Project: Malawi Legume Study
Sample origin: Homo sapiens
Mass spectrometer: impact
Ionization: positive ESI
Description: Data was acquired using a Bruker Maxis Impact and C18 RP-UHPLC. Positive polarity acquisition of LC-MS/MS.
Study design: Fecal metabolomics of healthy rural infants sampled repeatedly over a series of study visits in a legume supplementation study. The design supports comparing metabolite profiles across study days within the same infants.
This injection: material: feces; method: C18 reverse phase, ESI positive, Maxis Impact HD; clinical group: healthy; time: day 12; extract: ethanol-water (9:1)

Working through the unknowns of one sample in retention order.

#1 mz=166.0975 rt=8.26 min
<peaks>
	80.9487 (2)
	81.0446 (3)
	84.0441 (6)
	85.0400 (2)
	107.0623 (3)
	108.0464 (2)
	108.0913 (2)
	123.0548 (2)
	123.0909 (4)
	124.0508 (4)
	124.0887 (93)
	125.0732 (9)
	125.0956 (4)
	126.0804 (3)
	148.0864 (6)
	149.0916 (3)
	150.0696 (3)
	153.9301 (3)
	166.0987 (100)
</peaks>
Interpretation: C8H12N3O+; most likely C8H11N3O as [M+H]+. No structure assigned.

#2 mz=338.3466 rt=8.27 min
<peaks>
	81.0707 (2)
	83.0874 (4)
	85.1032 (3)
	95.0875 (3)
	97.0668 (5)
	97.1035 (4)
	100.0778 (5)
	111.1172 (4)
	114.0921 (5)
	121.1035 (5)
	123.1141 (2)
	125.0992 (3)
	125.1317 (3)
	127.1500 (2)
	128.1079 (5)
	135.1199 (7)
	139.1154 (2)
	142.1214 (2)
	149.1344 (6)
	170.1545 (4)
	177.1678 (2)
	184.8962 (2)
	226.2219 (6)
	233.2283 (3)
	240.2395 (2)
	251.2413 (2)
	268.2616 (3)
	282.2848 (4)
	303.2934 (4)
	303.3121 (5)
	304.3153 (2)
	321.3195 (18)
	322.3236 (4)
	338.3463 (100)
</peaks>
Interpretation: Losses from the precursor: NH3 to 321.3195, C4H8 to 282.2848. Fragments with one fitting formula: 128.1079 C7H14NO+, 125.1317 C9H17+, 114.0921 C6H12NO+, 111.1172 C8H15+, 81.0707 C6H9+. No confident formula. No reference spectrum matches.

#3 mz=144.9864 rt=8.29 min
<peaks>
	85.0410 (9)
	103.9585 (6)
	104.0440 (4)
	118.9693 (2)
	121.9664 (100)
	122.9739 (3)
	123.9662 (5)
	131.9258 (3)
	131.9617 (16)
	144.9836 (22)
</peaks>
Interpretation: Likely inorganic or metal-containing ion.

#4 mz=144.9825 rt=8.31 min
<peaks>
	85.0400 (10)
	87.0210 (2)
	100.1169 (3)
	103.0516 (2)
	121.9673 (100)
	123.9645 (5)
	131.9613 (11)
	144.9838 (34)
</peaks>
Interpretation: Likely inorganic or metal-containing ion.

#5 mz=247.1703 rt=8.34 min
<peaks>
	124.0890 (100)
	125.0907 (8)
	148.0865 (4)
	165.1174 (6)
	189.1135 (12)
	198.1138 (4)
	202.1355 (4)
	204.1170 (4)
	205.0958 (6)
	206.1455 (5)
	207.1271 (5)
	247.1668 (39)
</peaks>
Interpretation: Tentative composition C16H23O2+. This scan alone may not settle the call.

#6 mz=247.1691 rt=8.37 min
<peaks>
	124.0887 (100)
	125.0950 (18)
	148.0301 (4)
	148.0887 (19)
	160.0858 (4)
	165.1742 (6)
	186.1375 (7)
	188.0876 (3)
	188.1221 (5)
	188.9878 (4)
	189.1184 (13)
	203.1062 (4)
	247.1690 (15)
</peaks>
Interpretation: Tentative composition C16H23O2+. This scan alone may not settle the call.

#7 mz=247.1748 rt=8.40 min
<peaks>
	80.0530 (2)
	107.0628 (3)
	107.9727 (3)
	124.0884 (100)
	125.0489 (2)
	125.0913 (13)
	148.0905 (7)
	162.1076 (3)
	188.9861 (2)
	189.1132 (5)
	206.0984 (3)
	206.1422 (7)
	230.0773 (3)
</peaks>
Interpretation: Possibly a dimer of the ion at 124.0884. Formula candidates: C13H27O2S+ (42% of fragment height). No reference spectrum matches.

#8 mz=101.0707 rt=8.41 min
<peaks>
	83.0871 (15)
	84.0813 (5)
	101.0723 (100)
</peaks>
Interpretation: Tentative composition C4H9N2O+.
